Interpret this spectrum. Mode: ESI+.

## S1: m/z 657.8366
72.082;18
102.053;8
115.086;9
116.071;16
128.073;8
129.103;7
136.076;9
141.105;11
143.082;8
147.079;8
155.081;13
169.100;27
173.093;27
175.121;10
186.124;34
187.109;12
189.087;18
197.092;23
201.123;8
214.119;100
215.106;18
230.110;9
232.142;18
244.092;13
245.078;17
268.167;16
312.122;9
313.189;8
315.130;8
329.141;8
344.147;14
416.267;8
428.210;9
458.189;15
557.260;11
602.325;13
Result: Fragments with one fitting formula: 143.082 C6H11N2O2+, 136.076 C8H10NO+, 116.071 C5H10NO2+, 115.086 C5H11N2O+. RT = 195 s

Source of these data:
Organism or sample type: Acinonyx jubatus
Instrument: maXis
Preparation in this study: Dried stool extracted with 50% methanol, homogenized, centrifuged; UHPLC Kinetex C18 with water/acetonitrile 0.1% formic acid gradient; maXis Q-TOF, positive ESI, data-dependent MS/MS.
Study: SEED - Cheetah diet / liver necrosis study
